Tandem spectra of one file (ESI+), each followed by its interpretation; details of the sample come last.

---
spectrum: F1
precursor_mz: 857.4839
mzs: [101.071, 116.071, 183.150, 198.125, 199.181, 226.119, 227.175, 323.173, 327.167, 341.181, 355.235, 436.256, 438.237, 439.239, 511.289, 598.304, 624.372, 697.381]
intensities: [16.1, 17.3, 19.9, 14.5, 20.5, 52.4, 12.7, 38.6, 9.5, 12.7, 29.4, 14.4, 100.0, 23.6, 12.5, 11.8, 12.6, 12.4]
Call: Low-mass fragments fit 116.071 C5H10NO2+, 101.071 C4H9N2O+. Eluted at 4.2 min.

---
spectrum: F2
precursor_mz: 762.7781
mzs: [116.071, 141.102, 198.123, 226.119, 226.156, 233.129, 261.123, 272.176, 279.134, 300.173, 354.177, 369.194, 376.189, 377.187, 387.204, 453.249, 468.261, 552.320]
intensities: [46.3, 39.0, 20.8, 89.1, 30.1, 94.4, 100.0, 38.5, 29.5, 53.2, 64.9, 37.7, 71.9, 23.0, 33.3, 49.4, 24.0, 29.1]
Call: Low-mass fragments fit 116.071 C5H10NO2+. Eluted at 4.3 min.

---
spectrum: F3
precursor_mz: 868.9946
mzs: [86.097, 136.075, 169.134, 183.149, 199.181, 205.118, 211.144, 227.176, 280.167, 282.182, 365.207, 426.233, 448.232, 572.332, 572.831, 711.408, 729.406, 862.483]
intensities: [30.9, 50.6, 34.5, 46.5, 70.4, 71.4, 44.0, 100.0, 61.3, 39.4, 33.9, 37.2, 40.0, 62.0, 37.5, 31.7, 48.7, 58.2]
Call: Low-mass fragments fit 86.097 C5H12N+. Eluted at 4.3 min.

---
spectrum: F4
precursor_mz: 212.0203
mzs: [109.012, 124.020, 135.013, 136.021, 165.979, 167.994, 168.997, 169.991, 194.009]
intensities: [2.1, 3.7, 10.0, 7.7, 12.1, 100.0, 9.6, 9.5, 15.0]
ion: [null, null, null, "C7H6NS+ (*c1nc2ccccc2s1)", "C7H4NS2+ loss of C2H6O", "C7H6NS2+ loss of C2H4O", null, null, "C9H8NS2+ loss of H2O"]
Call: Likely 2-(1,3-benzothiazol-2-ylsulfanyl)ethanol, OCCSc1nc2ccccc2s1 (C9H9NOS2, [M+H]+). Class: Benzothiazoles. (p = 0.73). Eluted at 4.3 min.
Structure candidates for C9H9NOS2 [M+H]+, most likely first: 2-(1,3-benzothiazol-2-ylsulfanyl)ethanol, OCCSc1nc2ccccc2s1 (73%); 1-(1,3-benzothiazol-2-ylsulfanyl)ethanol, CC(O)Sc1nc2ccccc2s1 (3%); 2-(2,1-benzothiazol-3-ylsulfanyl)ethanol, OCCSc1snc2ccccc12 (3%); other (21%)

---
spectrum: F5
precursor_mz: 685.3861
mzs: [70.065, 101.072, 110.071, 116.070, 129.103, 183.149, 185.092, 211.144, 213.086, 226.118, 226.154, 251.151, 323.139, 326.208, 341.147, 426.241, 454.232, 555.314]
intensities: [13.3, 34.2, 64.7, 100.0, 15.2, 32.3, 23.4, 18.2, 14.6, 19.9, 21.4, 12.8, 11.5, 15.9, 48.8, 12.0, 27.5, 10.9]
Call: Low-mass fragments fit 116.070 C5H10NO2+, 101.072 C4H9N2O+, 70.065 C4H8N+. Eluted at 4.3 min.

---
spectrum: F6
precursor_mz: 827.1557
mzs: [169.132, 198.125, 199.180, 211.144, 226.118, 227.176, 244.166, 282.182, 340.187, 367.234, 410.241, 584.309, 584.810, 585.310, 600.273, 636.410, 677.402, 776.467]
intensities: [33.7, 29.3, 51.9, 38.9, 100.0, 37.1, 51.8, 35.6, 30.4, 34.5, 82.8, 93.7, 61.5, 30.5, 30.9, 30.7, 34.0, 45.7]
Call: No annotation. Eluted at 4.4 min.

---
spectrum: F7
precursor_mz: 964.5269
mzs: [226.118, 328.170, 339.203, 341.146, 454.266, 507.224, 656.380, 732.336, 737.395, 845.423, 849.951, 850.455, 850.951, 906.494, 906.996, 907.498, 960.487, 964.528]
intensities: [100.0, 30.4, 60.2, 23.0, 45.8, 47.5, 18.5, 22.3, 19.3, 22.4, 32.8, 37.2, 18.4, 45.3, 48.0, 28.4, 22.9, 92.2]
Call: Not annotated. Eluted at 4.4 min.

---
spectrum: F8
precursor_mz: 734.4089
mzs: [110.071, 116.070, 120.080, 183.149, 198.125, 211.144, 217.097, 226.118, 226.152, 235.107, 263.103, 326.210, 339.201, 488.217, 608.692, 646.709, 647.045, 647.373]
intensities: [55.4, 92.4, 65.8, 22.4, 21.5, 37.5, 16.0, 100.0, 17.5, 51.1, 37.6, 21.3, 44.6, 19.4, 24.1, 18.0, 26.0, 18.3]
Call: Low-mass fragments fit 116.070 C5H10NO2+. Eluted at 4.4 min.

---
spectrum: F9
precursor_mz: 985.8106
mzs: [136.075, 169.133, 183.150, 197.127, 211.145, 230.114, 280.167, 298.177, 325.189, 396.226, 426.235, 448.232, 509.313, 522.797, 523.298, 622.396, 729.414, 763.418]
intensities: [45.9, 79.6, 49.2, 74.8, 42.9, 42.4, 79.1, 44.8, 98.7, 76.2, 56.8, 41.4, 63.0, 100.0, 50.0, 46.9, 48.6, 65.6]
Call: No confident match or formula. Eluted at 4.5 min.

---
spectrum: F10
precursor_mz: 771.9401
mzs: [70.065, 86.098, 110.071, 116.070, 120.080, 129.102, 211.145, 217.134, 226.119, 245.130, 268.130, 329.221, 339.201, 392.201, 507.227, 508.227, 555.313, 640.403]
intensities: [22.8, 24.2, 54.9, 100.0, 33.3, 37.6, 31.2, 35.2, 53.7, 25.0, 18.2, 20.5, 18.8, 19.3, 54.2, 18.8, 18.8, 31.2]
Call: Low-mass fragments fit 116.070 C5H10NO2+, 86.098 C5H12N+, 70.065 C4H8N+. Eluted at 4.6 min.

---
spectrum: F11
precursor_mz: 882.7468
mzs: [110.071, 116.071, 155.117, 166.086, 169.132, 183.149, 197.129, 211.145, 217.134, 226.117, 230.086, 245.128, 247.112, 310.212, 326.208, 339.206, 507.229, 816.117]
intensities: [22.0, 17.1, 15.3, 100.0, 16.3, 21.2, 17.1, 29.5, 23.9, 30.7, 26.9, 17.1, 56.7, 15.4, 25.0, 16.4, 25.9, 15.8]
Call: Low-mass fragments fit 116.071 C5H10NO2+. Eluted at 4.7 min.

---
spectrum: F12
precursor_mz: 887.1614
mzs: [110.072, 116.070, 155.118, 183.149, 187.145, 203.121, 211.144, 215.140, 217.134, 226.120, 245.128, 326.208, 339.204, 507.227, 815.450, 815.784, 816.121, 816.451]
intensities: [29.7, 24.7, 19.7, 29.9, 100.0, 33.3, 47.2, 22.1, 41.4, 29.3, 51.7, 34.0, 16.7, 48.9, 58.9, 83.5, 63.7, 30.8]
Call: Low-mass fragments fit 116.070 C5H10NO2+. Eluted at 4.7 min.

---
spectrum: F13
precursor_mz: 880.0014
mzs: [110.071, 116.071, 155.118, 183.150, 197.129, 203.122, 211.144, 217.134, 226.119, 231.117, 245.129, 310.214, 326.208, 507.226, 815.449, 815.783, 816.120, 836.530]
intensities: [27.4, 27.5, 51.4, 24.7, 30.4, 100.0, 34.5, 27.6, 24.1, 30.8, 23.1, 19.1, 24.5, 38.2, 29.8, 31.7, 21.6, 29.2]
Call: Low-mass fragments fit 116.071 C5H10NO2+. Eluted at 4.8 min.

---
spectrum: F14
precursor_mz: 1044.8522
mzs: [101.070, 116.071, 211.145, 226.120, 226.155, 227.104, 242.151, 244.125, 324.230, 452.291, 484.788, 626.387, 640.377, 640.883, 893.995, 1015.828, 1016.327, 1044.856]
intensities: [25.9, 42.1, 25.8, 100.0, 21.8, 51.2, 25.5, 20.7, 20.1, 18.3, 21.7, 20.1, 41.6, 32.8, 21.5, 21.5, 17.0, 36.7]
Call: Low-mass fragments fit 116.071 C5H10NO2+, 101.070 C4H9N2O+. Eluted at 4.8 min.

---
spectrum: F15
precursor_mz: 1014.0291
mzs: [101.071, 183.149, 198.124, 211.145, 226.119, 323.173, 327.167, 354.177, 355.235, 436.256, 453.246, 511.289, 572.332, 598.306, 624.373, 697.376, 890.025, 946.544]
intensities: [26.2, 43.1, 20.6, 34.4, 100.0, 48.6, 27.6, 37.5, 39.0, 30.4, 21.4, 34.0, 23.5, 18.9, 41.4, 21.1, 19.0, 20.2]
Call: Low-mass fragments fit 101.071 C4H9N2O+. Eluted at 4.8 min.

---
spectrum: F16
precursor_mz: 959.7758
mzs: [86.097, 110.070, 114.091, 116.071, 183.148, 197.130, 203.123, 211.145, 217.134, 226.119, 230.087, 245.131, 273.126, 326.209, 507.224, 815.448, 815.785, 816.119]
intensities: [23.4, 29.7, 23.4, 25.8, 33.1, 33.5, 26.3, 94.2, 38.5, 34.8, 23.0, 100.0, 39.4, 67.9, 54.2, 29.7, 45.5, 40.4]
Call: Low-mass fragments fit 116.071 C5H10NO2+, 86.097 C5H12N+. Eluted at 4.9 min.

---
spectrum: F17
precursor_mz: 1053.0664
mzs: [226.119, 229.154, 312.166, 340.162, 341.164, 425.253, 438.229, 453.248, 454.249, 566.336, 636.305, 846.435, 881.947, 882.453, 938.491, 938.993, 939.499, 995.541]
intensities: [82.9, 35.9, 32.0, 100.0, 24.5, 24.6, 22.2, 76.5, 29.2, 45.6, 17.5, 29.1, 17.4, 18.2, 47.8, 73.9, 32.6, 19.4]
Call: No annotation. Eluted at 4.9 min.

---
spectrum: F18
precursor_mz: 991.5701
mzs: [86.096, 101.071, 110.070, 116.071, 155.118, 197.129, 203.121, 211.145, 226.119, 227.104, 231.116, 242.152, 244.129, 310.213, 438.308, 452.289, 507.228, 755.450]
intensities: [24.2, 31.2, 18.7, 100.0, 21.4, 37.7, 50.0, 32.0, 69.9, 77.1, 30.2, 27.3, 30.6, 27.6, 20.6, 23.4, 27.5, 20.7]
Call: Low-mass fragments fit 116.071 C5H10NO2+, 101.071 C4H9N2O+, 86.096 C5H12N+. Eluted at 4.9 min.

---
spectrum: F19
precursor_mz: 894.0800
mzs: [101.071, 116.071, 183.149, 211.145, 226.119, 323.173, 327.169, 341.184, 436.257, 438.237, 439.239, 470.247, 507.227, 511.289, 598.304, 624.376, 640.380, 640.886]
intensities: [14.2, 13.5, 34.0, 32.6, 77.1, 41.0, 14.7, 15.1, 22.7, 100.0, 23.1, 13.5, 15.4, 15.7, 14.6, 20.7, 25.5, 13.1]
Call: Low-mass fragments fit 116.071 C5H10NO2+, 101.071 C4H9N2O+. Eluted at 5.0 min.

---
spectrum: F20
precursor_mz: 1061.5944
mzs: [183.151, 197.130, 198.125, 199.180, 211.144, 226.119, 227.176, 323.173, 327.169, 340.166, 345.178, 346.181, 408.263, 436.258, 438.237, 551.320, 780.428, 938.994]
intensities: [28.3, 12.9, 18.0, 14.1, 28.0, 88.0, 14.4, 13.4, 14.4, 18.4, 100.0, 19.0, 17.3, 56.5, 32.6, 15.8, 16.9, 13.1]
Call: Not annotated. Eluted at 5.0 min.

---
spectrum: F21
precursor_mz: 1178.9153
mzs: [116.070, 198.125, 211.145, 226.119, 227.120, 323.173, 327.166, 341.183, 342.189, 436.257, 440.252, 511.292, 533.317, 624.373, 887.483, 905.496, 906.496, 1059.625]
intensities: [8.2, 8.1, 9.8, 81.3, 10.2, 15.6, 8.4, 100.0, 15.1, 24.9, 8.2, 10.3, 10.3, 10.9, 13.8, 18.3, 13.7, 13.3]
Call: Low-mass fragments fit 116.070 C5H10NO2+. Eluted at 5.0 min.

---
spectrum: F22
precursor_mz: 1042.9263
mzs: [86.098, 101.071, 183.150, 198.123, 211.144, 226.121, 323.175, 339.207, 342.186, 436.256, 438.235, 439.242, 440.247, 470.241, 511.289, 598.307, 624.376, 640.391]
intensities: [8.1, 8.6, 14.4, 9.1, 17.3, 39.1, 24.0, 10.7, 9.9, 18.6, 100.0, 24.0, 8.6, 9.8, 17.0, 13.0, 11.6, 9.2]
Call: Low-mass fragments fit 101.071 C4H9N2O+, 86.098 C5H12N+. Eluted at 5.1 min.

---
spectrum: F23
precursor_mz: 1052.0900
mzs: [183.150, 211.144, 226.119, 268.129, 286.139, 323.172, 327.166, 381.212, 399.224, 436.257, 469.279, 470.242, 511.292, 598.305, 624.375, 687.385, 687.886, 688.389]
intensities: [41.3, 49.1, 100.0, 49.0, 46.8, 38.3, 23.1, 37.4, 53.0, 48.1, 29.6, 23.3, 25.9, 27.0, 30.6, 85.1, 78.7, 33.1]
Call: Not annotated. Eluted at 5.1 min.

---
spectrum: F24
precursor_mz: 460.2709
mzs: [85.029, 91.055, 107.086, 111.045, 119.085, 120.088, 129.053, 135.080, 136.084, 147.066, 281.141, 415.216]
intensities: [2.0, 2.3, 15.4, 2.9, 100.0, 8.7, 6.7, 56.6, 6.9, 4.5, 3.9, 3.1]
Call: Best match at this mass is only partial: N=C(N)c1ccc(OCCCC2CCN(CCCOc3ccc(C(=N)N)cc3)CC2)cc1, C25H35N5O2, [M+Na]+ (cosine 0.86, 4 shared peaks). Eluted at 5.8 min.

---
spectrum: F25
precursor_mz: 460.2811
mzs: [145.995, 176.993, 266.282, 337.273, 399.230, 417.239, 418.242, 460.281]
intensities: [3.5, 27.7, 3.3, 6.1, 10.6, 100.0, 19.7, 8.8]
ion: [null, null, null, null, "C19H37NaO5P+ loss of C2H7NO", "C19H39NaO6P+ loss of C2H5N", null, "C21H44NNaO6P+ precursor"]
Call: Tentatively the lipid LPE O-16:1 (C21H44NO6P, [M+Na]+). (p = 0.54). Eluted at 6.6 min.

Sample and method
Source: Homo sapiens
Acquired on: maXis
Study design: Human breast milk from mothers of late preterm infants was profiled by untargeted metabolomics.
Preparation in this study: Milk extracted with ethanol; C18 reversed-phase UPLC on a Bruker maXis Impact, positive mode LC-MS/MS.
Material: breast milk
Extract: ethanol
Clinical group: healthy
Method: C18 RP-UPLC, positive mode, Bruker maXis Impact
Tags: SEED, untargeted metabolomics, human breast milk
